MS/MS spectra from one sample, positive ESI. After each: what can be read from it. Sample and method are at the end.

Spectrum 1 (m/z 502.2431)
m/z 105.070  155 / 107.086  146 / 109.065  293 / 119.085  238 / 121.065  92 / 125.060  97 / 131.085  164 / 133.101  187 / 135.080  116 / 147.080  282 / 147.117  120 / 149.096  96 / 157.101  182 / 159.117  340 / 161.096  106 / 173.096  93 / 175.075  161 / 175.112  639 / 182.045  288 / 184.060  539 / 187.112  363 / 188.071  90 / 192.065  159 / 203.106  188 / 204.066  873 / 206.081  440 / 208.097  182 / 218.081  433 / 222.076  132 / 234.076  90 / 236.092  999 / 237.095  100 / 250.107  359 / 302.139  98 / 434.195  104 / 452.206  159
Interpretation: Ion C27H36NO8+, likely [M+H]+ of C27H35NO8; structure open. Observed at 4.8 min.
Annotated peaks: 452.206 C26H30NO6+ (loss of CH6O2); 434.195 C26H28NO5+ (loss of CH8O3); 302.139 C17H20NO4+; 250.107 C13H16NO4+; 236.092 C12H14NO4+; 234.076 C12H12NO4+; 222.076 C11H12NO4+; 218.081 C12H12NO3+; 208.097 C11H14NO3+; 206.081 C11H12NO3+; 204.066 C11H10NO3+; 203.106 C13H15O2+; 192.065 C10H10NO3+; 188.071 C11H10NO2+; 187.112 C13H15O+; 184.060 C8H10NO4+; 182.045 C8H8NO4+; 175.112 C12H15O+; 175.075 C11H11O2+; 173.096 C12H13O+; 161.096 C11H13O+; 159.117 C12H15+; 157.101 C12H13+; 149.096 C10H13O+; 147.117 C11H15+; 147.080 C10H11O+; 135.080 C9H11O+; 133.101 C10H13+; 131.085 C10H11+; 125.060 C7H9O2+; 121.065 C8H9O+; 119.085 C9H11+; 109.065 C7H9O+; 107.086 C8H11+; 105.070 C8H9+

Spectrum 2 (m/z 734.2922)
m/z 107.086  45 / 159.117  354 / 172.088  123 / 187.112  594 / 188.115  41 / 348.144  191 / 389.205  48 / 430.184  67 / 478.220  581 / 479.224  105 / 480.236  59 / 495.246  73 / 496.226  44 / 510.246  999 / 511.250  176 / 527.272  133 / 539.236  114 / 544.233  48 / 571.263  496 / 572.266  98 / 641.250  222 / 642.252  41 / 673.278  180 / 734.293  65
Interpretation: Ion C33H49N3NaO12S+, likely [M+Na]+ of C33H49N3O12S; structure open. Likely class: Carboxylic acids and derivatives. Observed at 4.7 min.
Annotated peaks: 734.293 C33H49N3NaO12S+ precursor; 673.278 C32H46N2NaO10S+ (loss of CH3NO2); 187.112 C13H15O+; 172.088 C5H15N3NaS+; 159.117 C12H15+; 107.086 C8H11+

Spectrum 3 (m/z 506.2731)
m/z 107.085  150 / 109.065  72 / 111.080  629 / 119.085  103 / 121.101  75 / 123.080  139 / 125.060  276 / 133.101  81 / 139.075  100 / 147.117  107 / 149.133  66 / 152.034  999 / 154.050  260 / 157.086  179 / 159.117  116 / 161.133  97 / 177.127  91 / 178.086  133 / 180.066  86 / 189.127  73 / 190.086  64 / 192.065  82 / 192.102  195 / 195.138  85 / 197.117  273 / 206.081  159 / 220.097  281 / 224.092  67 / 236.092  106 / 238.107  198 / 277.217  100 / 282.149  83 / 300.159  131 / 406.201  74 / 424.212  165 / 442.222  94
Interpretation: Small ions: 161.133 C12H17+, 159.117 C12H15+, 157.086 C8H13O3+, 154.050 C7H8NO3+, 149.133 C11H17+, 147.117 C11H15+, 133.101 C10H13+, 125.060 C7H9O2+, 123.080 C8H11O+, 121.101 C9H13+, 119.085 C9H11+, 111.080 C7H11O+, 109.065 C7H9O+, 107.085 C8H11+. Tentative formulas, best first: C27H40NO8+ (score 0.31, explains 100%). Observed at 4.7 min.

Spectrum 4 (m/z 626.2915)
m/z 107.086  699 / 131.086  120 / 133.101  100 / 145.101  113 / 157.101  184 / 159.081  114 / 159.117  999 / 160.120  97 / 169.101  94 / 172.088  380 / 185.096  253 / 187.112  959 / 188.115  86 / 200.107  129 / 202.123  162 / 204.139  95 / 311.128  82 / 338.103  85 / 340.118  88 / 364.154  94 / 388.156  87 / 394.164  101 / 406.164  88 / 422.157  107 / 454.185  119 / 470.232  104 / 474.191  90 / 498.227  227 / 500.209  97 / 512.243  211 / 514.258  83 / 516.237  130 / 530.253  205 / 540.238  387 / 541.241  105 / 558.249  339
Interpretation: Small ions: 169.101 C13H13+, 159.117 C12H15+, 157.101 C12H13+, 145.101 C11H13+, 133.101 C10H13+, 131.086 C10H11+, 107.086 C8H11+. Tentative formulas, best first: C27H49NO13P+ (score 0.08, explains 100%). Observed at 4.8 min.

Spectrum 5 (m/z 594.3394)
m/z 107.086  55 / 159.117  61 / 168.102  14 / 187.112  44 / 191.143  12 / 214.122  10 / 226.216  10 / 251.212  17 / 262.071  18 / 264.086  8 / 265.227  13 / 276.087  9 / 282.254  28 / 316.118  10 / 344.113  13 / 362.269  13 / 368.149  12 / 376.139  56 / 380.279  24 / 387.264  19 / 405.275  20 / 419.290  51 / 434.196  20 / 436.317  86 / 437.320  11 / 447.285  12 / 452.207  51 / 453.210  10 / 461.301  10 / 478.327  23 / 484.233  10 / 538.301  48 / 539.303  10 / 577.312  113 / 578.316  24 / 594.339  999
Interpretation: Precursor loses NH3 to 577.312. Tentative formulas, best first: C30H48N3O9+ (score 0.61, explains 89%). Under C30H48N3O9+: peaks explained: 577.312 C30H45N2O9+, 538.301 C28H44NO9+, 484.233 C27H34NO7+, 478.327 C26H44N3O5+, 461.301 C26H41N2O5+, 447.285 C25H39N2O5+, 436.317 C24H42N3O4+, 419.290 C24H39N2O4+, 405.275 C23H37N2O4+, 387.264 C23H35N2O3+, 380.279 C22H38NO4+, 376.139 C19H22NO7+, 362.269 C22H36NO3+, 316.118 C17H18NO5+, 282.254 C16H32N3O+, 276.087 C14H14NO5+, 265.227 C16H29N2O+, 264.086 C13H14NO5+, 262.071 C13H12NO5+, 251.212 C15H27N2O+, 226.216 C14H28NO+, 214.122 C14H16NO+, 191.143 C13H19O+, 187.112 C13H15O+, 168.102 C9H14NO2+, 159.117 C12H15+, 107.086 C8H11+. Observed at 4.7 min.

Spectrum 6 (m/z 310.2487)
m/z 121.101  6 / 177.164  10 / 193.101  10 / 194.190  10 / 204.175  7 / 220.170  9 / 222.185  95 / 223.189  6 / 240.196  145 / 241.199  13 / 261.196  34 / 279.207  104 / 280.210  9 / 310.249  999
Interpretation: Best ion formula, uncertain: C17H32N3O2+. Observed at 4.7 min.
Annotated peaks: 310.249 C17H32N3O2+ precursor; 279.207 C16H27N2O2+ (loss of CH5N); 261.196 C16H25N2O+ (loss of CH7NO); 240.196 C14H26NO2+ (loss of C3H6N2); 222.185 C14H24NO+ (loss of C3H8N2O); 220.170 C14H22NO+ (loss of C3H10N2O); 204.175 C14H22N+; 194.190 C13H24N+; 177.164 C13H21+; 121.101 C9H13+

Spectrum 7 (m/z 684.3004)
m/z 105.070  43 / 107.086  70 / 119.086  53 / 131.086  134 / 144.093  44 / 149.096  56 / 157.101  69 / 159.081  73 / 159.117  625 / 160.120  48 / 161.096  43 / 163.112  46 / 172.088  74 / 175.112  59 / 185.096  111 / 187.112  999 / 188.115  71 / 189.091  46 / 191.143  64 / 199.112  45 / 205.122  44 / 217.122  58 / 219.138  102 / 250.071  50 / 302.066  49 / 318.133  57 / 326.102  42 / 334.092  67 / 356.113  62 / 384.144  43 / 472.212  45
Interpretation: Small ions: 159.117 C12H15+, 157.101 C12H13+, 149.096 C10H13O+, 131.086 C10H11+, 119.086 C9H11+, 107.086 C8H11+. Tentative formulas, best first: C36H46NO12+ (score 0.22, explains 96%). Observed at 4.7 min.

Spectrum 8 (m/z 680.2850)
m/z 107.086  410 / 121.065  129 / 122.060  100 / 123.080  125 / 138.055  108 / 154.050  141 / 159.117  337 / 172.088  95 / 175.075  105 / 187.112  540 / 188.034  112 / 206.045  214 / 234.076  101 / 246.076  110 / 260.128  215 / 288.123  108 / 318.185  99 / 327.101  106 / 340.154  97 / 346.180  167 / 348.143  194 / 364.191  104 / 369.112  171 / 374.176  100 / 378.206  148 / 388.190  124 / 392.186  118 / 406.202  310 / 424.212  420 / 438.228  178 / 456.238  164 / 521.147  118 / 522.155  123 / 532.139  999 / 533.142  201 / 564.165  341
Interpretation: Small ions: 159.117 C12H15+, 138.055 C7H8NO2+, 121.065 C8H9O+, 107.086 C8H11+. Observed at 4.7 min.

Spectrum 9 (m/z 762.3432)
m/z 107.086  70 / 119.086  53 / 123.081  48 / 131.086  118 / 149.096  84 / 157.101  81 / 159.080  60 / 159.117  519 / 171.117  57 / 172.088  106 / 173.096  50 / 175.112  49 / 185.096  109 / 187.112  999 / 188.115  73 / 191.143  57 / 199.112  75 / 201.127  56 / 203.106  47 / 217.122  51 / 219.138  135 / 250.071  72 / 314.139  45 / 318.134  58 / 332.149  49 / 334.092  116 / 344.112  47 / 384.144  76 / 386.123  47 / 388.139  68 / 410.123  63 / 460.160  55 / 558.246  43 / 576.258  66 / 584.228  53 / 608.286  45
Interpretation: Small ions: 171.117 C13H15+, 159.117 C12H15+, 157.101 C12H13+, 131.086 C10H11+, 119.086 C9H11+, 107.086 C8H11+. Observed at 4.8 min.

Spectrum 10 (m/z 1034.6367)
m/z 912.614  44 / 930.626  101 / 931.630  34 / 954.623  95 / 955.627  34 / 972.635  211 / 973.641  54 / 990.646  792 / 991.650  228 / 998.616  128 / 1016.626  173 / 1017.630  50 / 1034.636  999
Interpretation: Precursor loses H2O to 1016.626, 2 H2O to 998.616, CO2 to 990.646. Observed at 4.7 min.

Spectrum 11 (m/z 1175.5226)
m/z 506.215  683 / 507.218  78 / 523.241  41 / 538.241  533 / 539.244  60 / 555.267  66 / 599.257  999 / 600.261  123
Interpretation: Best ion formula, uncertain: C58H80N4NaO20+. Another ion of the same compound would help confirm this. Much of the strong signal is not assigned to this ion. Observed at 4.8 min.

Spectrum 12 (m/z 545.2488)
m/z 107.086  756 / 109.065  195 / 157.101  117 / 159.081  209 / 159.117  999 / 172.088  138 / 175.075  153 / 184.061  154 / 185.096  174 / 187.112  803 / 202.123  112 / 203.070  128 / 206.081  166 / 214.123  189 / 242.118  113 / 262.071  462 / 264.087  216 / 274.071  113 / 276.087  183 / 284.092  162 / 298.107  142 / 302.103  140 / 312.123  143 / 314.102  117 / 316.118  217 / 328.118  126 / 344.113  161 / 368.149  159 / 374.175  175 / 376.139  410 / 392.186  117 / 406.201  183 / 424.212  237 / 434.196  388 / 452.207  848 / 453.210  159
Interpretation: [M+H]+ of C28H36N2O9; a weak lead is COC1C=CC=C(C)C(=O)NC2=CC(=O)C(=O)C(=C2O)C2OC(C(C)C=C(C)C1OC(N)=O)C(OC)CC2C or something close to it. Observed at 4.8 min.
Annotated peaks: 452.207 C26H30NO6+ (loss of C2H7NO3); 434.196 C26H28NO5+; 424.212 C25H30NO5+; 406.201 C25H28NO4+; 392.186 C24H26NO4+; 376.139 C19H22NO7+; 368.149 C21H22NO5+; 344.113 C18H18NO6+; 328.118 C18H18NO5+; 316.118 C17H18NO5+; 314.102 C17H16NO5+; 312.123 C18H18NO4+; 302.103 C16H16NO5+; 298.107 C17H16NO4+; 284.092 C16H14NO4+; 276.087 C14H14NO5+; 274.071 C14H12NO5+; 264.087 C13H14NO5+; 262.071 C13H12NO5+; 242.118 C15H16NO2+; 214.123 C14H16NO+; 206.081 C11H12NO3+; 203.070 C12H11O3+; 202.123 C13H16NO+; 187.112 C13H15O+; 185.096 C13H13O+; 184.061 C8H10NO4+; 175.075 C11H11O2+; 172.088 C12H12O+•; 159.117 C12H15+; 159.081 C11H11O+; 157.101 C12H13+; 109.065 C7H9O+; 107.086 C8H11+

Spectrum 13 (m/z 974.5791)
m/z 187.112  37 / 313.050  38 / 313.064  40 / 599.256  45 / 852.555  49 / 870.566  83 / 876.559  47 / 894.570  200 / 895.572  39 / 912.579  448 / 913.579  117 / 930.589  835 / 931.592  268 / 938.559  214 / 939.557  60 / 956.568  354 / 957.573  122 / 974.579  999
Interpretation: Precursor loses H2O to 956.568, 2 H2O to 938.559, CO2 to 930.589. Observed at 4.7 min.

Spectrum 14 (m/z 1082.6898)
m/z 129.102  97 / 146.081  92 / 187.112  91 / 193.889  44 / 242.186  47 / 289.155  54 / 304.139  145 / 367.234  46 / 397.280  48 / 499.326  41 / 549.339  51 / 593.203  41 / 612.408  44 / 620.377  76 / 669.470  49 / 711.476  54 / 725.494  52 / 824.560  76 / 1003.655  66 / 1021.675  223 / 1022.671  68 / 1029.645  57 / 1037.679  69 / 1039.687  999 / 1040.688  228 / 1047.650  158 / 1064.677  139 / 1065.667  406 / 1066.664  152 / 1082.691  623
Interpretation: Precursor loses NH3 to 1065.667, H2O to 1064.677, H2O + NH3 to 1047.650, HNCO to 1039.687. Small ions: 146.081 C6H12NO3+, 129.102 C6H13N2O+. Observed at 4.7 min.

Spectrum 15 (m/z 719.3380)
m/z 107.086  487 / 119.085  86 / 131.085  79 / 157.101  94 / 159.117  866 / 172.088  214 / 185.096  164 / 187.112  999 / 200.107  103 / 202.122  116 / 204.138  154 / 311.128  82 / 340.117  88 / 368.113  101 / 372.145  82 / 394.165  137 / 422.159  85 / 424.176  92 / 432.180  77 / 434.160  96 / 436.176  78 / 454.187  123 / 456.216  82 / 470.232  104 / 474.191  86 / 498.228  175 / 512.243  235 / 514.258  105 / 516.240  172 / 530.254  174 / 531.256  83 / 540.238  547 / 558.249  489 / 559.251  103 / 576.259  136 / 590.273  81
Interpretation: Small ions: 159.117 C12H15+, 157.101 C12H13+, 131.085 C10H11+, 119.085 C9H11+, 107.086 C8H11+. Observed at 4.8 min.

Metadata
Source: Streptomyces sp.
Acquired on: Q Exactive
Method: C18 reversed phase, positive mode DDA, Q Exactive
Time: 14 days
Material: culture extract
Extract: methanol
Medium: ISP-2 agar
Title: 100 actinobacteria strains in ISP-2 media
